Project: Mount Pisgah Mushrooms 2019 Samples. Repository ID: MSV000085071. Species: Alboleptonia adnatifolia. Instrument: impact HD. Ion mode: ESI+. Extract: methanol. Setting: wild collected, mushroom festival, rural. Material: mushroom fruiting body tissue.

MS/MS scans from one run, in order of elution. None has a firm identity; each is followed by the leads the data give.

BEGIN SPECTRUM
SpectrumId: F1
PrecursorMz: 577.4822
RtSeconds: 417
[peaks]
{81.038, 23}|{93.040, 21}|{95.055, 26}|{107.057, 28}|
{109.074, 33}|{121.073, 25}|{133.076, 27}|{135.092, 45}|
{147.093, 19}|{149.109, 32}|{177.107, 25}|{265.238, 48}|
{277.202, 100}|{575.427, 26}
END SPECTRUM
Low-mass fragments fit 133.076 C8H9N2+.

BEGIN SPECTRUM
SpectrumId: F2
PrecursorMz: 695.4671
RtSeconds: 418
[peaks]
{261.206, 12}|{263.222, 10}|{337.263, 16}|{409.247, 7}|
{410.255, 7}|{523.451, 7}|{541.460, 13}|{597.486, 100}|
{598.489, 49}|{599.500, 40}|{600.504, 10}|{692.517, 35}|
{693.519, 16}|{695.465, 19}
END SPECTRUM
Tentative composition C39H68O8P+.
Peak formulas, by exact mass: 261.206 C14H29O4+; 263.222 C14H31O4+; 541.460 C36H61O3+; 597.486 C39H65O4+; 599.500 C39H67O4+; 695.465 C39H68O8P+ precursor

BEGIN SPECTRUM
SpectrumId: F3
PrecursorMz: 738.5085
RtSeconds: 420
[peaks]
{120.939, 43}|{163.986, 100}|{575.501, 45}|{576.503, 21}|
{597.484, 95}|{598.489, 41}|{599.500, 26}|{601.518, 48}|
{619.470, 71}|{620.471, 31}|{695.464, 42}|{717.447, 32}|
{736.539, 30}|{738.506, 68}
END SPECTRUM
Tentatively the lipid PE 34:2 (C39H74NO8P, [M+Na]+). Another ion of the same compound would help confirm this.
Peak formulas, by exact mass: 597.484 C37H66NaO4+; 599.500 C37H68NaO4+; 601.518 C37H70NaO4+; 695.464 C37H69NaO8P+; 738.506 C39H74NNaO8P+ precursor

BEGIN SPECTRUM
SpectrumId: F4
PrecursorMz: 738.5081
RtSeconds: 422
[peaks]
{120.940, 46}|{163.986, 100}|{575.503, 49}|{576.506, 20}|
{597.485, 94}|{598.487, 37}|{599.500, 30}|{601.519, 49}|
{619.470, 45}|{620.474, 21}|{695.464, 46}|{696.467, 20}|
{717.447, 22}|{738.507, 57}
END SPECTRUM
Probably PE 34:2, C39H74NO8P, as [M+Na]+. Another ion of the same compound would help confirm this.
Peak formulas, by exact mass: 599.500 C37H68NaO4+; 601.519 C37H70NaO4+; 695.464 C37H69NaO8P+; 738.507 C39H74NNaO8P+ precursor

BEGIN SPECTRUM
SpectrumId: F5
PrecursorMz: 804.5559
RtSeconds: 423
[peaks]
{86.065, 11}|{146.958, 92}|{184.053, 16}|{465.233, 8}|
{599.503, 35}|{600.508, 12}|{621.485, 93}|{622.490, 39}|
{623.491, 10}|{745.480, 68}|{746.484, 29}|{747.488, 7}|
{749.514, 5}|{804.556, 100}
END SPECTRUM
Tentatively the lipid PC 36:4 (C44H80NO8P, [M+Na]+). This scan alone may not settle the call.
Peak formulas, by exact mass: 745.480 C41H71NaO8P+; 749.514 C43H74O8P+

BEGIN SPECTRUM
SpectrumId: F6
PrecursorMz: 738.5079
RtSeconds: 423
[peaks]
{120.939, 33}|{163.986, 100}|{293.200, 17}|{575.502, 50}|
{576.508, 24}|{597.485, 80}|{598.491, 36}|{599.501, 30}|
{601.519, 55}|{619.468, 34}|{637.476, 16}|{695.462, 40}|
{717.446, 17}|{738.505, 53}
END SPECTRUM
The ion is C39H74NNaO8P+. Likely class: Glycerophospholipids. Another ion of the same compound would help confirm this.
Peak formulas, by exact mass: 597.485 C37H66NaO4+; 599.501 C37H68NaO4+; 695.462 C37H69NaO8P+; 738.505 C39H74NNaO8P+ precursor

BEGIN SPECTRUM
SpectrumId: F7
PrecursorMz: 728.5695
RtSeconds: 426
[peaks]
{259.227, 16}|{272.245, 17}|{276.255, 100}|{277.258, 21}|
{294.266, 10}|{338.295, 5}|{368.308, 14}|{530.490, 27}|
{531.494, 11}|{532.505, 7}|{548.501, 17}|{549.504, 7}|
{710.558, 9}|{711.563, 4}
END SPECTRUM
Tentative composition C41H78NO9+. This scan alone may not settle the call.

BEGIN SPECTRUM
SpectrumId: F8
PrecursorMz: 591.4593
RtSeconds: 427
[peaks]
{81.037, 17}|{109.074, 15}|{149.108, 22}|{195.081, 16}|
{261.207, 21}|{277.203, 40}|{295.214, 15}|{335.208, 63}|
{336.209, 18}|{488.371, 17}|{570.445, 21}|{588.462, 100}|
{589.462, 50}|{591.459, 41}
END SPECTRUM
Unknown.

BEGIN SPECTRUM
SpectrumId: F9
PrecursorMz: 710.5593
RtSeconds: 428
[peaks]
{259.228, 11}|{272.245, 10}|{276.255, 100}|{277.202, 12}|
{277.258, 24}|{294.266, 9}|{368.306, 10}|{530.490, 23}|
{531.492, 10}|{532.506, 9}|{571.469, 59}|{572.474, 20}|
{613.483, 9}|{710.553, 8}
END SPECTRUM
Tentative composition C41H76NO8+. This scan alone may not settle the call.

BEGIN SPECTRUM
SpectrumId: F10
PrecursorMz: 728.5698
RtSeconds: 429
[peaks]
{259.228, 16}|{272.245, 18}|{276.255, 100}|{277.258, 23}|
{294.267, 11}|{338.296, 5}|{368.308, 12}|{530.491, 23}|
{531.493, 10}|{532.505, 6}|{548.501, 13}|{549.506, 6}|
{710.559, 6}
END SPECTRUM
Tentative composition C41H78NO9+. This scan alone may not settle the call.

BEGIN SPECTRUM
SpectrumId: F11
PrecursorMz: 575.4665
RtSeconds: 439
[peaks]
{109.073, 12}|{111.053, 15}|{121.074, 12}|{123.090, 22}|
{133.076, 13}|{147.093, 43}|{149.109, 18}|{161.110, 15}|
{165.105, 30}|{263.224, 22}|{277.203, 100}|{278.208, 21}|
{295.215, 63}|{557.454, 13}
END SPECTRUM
Mass differences fit H2O to 557.454. Low-mass fragments fit 133.076 C8H9N2+.

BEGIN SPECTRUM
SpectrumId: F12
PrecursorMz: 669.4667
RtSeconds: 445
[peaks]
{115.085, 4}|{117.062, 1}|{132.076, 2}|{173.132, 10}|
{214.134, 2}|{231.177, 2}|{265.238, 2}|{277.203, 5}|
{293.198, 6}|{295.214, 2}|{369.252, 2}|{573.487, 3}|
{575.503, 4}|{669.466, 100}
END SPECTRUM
Low-mass fragments fit 173.132 C13H17+.

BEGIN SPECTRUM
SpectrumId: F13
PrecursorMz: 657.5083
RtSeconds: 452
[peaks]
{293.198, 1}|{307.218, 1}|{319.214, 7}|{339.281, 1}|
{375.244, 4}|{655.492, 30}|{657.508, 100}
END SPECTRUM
Tentative composition C39H70NaO6+. This spectrum alone may not be enough to confirm it.

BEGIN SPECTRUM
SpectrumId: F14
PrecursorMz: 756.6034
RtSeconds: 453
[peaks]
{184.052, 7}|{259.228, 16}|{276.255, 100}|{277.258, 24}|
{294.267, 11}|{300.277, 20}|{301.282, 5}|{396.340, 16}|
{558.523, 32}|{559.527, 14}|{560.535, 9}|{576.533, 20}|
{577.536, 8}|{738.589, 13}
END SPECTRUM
Tentative composition C43H82NO9+. This scan alone may not settle the call.

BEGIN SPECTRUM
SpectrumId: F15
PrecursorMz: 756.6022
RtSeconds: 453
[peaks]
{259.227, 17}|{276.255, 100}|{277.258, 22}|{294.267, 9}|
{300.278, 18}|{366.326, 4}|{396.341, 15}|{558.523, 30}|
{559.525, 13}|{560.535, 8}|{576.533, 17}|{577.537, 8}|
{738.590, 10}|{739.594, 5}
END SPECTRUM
Tentative composition C43H82NO9+. This scan alone may not settle the call.

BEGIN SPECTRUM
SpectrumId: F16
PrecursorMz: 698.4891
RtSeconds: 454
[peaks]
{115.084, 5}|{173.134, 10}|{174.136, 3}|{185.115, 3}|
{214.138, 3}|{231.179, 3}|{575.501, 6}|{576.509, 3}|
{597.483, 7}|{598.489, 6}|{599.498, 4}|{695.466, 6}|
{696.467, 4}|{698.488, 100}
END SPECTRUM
Unassigned.

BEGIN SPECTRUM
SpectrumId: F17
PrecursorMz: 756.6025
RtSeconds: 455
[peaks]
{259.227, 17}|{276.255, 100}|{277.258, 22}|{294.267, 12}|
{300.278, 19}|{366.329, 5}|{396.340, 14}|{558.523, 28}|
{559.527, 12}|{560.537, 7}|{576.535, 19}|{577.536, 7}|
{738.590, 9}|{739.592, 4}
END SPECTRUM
Tentative composition C43H82NO9+. This scan alone may not settle the call.

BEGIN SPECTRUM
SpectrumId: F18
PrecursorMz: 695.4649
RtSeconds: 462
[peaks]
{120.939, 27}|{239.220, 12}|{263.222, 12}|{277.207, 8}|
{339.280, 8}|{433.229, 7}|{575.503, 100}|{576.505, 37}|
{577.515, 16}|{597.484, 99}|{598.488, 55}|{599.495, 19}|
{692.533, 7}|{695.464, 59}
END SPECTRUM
Probably PA 34:2, C37H69O8P, as [M+Na]+.
Peak formulas, by exact mass: 263.222 C14H31O4+; 575.503 C35H68NaO4+; 597.484 C37H66NaO4+; 695.464 C37H69NaO8P+ precursor

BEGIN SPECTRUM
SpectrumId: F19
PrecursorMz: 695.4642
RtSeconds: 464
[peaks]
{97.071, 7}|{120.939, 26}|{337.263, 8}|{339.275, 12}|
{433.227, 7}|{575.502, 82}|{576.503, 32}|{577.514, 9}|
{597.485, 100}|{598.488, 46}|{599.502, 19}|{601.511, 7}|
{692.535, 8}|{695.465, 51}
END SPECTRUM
Probably PA 34:2, C37H69O8P, as [M+Na]+.
Peak formulas, by exact mass: 575.502 C35H68NaO4+; 597.485 C37H66NaO4+; 599.502 C37H68NaO4+; 695.465 C37H69NaO8P+ precursor

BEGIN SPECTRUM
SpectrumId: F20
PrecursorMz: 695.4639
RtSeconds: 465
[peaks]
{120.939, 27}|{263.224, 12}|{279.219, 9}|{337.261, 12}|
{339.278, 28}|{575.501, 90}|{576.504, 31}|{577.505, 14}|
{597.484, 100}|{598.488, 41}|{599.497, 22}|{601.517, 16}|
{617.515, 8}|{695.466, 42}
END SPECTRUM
Probably PA 34:2, C37H69O8P, as [M+Na]+.
Peak formulas, by exact mass: 575.501 C35H68NaO4+; 597.484 C37H66NaO4+; 695.466 C37H69NaO8P+ precursor

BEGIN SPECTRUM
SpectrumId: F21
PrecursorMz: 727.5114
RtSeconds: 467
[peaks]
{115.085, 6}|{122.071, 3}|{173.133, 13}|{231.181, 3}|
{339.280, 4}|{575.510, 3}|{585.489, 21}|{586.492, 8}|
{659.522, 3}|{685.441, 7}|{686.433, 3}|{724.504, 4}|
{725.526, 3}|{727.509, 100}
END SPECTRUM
Low-mass fragments fit 173.133 C13H17+, 122.071 C6H8N3+.

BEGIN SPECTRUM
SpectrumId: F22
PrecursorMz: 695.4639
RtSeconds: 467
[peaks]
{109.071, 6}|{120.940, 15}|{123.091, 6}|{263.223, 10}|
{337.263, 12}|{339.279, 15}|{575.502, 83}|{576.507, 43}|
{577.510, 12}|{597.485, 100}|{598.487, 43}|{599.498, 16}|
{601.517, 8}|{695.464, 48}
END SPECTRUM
Probably PA 34:2, C37H69O8P, as [M+Na]+.
Peak formulas, by exact mass: 575.502 C35H68NaO4+; 597.485 C37H66NaO4+; 599.498 C37H68NaO4+; 695.464 C37H69NaO8P+ precursor

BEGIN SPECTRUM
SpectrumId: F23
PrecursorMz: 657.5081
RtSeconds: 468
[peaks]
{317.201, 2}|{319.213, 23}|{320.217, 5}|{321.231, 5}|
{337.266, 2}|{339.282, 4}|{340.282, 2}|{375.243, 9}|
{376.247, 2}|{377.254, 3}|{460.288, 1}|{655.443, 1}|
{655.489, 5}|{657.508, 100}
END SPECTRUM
Tentative composition C39H70NaO6+. This spectrum alone may not be enough to confirm it.

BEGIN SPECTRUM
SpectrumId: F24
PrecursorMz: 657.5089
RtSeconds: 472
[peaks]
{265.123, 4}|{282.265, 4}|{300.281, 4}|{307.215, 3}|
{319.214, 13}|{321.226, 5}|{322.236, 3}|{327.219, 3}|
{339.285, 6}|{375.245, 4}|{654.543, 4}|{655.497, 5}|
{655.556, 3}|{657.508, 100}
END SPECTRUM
Tentative composition C39H70NaO6+. This spectrum alone may not be enough to confirm it.

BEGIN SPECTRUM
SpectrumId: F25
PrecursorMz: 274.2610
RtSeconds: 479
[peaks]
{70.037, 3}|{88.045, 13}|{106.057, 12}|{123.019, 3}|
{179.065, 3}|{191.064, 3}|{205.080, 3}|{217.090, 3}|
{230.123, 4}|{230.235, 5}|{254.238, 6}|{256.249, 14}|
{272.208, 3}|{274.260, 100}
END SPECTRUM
Mass differences fit H2O to 256.249.

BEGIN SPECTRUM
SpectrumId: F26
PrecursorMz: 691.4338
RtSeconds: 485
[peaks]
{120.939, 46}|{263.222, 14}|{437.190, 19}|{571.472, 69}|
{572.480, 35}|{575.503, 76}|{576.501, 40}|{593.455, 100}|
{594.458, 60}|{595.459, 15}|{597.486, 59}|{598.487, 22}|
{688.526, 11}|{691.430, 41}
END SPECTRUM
Ion C37H65NaO8P+, likely [M+Na]+ of C37H65O8P; structure open.

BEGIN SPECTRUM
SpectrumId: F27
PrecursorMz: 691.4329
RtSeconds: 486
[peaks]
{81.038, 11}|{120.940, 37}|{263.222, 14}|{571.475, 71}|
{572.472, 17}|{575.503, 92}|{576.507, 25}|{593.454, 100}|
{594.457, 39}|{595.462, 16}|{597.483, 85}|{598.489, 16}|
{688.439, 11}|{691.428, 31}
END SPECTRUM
Ion C37H65NaO8P+, likely [M+Na]+ of C37H65O8P; structure open. Some main peaks are unassigned, so the spectrum may be mixed.

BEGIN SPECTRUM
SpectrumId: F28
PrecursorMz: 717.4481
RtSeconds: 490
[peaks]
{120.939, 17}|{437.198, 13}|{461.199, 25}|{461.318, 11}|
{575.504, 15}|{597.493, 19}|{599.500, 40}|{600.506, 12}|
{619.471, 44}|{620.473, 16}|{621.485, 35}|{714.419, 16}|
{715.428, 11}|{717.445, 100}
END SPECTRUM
Tentative composition C39H67NaO8P+. This scan alone may not settle the call.

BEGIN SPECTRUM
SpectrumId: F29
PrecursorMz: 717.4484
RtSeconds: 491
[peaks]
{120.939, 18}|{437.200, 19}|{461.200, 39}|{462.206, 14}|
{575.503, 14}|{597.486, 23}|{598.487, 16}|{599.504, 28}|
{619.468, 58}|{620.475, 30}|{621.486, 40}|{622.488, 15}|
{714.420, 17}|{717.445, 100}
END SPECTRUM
Probably PA 36:5, C39H67O8P, as [M+Na]+.
